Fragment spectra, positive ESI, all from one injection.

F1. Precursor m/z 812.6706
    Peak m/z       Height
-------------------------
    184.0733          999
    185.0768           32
Probably SM 42:3;O2, C47H91N2O6P, as [M+H]+. What was isolated is the M+1 isotope of that ion. Confidence 0.87. The spectrum may be mixed. RT 8.0 min. Collision energy 23.

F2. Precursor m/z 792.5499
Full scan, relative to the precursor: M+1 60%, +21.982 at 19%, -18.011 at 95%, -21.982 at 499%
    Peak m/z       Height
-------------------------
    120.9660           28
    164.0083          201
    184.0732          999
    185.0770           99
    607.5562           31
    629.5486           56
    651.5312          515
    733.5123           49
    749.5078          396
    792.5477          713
Tentative composition C43H80NNaO8P+. Class: Glycerophospholipids. Confidence 0.82. RT 7.9 min. Collision energy 23.
Assigned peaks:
- 164.0083 C2H8NNaO4P+
- 651.5312 C41H72NaO4+ (C2H8NO4P lost)
- 733.5123 C41H75NaO7P+ (C2H5NO lost)
- 749.5078 C41H75NaO8P+ (C2H5N lost)
- 792.5477 C43H80NNaO8P+ (precursor)

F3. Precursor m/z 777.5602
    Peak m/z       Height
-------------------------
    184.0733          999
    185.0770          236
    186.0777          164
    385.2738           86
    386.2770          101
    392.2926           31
Tentative composition C45H79NO7P+. The spectrum may be mixed. RT 7.8 min. Collision energy 23.

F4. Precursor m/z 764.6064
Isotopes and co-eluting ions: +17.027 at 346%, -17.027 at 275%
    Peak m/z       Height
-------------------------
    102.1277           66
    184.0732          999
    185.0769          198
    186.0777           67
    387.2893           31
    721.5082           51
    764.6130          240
Probably PC 34:0, C42H84NO8P, as [M+H]+. What was isolated is the M+2 isotope of that ion. Confidence 0.86. RT 8.0 min. Collision energy 23.

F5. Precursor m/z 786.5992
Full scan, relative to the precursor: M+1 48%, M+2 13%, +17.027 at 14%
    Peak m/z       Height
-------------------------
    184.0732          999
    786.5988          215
Tentative composition C44H85NO8P+. Class: Glycerophospholipids. Confidence 0.84. RT 7.9 min. Collision energy 23.
Assigned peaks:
- 184.0732 C5H15NO4P+
- 786.5988 C44H85NO8P+ (precursor)

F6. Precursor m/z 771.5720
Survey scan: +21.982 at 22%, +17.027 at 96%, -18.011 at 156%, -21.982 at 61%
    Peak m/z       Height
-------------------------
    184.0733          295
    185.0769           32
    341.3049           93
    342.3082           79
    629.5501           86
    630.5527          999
Ion formula C43H81NO8P+; adduct and structure open. What was isolated is the M+1 isotope of that ion. RT 7.9 min. Collision energy 23.

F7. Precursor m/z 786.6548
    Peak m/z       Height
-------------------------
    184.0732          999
Probably SM 40:2;O2, C45H89N2O6P, as [M+H]+. What was isolated is the M+1 isotope of that ion. Confidence 0.90. The spectrum may be mixed. RT 7.9 min. Collision energy 23.

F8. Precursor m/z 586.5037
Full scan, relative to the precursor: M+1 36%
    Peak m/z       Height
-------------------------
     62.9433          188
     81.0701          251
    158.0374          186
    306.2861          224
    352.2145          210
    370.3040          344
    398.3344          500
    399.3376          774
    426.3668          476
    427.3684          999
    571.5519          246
Tentative composition C34H68NO6+. RT 7.9 min. Collision energy 23.

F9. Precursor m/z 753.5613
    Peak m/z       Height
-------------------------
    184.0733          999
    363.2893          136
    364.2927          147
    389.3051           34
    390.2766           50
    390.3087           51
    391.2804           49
Ion formula C43H79NO7P+; adduct and structure open. Class: Glycerophospholipids. What was isolated is the M+1 isotope of that ion. Confidence 0.98. The spectrum may be mixed. RT 7.8 min. Collision energy 23.

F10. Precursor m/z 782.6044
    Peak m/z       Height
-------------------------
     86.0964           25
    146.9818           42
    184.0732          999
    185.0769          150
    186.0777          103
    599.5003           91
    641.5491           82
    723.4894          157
Tentative composition C45H85NO7P+. Confidence 0.85. The spectrum may be mixed. RT 7.8 min. Collision energy 23.
Assigned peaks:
- 184.0732 C5H15NO4P+
- 641.5491 C42H73O4+ (C3H12NO3P lost)

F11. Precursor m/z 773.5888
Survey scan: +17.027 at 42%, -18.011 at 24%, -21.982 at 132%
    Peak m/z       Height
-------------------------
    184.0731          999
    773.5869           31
Tentative composition C43H83NO8P+. RT 7.9 min. Collision energy 23.

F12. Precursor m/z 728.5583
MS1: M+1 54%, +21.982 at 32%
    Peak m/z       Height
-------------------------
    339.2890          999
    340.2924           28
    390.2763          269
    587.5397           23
Tentatively the lipid PE O-36:3 (C41H78NO7P, [M+H]+). Confidence 0.56. RT 7.8 min. Collision energy 23.
Assigned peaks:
- 339.2890 C21H39O3+
- 390.2763 C20H41NO4P+

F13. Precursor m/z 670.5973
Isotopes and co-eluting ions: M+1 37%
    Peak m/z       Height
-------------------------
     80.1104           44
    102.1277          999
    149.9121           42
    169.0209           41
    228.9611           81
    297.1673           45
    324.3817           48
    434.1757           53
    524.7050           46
Tentative composition C40H80NO6+. A better scan would help confirm this. Confidence 0.74. RT 7.8 min. Collision energy 23.
Assigned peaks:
- 102.1277 C6H16N+

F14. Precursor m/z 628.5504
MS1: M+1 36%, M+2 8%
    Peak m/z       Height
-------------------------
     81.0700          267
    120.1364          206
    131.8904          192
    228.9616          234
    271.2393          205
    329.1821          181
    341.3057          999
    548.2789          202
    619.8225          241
Tentative composition C37H74NO6+. RT 7.9 min. Collision energy 23.

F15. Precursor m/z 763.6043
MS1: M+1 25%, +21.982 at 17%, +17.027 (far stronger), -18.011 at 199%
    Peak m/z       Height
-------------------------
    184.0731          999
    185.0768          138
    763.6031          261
Probably PC 34:0, C42H84NO8P, as [M+H]+. What was isolated is the M+1 isotope of that ion. Confidence 0.87. RT 7.9 min. Collision energy 23.

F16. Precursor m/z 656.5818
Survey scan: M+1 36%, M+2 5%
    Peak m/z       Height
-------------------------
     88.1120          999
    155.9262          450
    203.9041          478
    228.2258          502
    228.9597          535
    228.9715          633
Tentative composition C39H78NO6+. A better scan would help confirm this. RT 7.9 min. Collision energy 23.

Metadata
Source: Homo sapiens
Instrument: Thermo Orbitrap Exploris 240
Study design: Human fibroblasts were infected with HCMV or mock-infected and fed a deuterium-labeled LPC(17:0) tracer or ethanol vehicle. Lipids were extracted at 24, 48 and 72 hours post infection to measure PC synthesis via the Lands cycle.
Time: 48 hours post infection
Strain: HFF-hTERT fibroblasts
Material: cultured fibroblast cells
Treatment: HCMV infection (TB40/E-GFP)
Sample: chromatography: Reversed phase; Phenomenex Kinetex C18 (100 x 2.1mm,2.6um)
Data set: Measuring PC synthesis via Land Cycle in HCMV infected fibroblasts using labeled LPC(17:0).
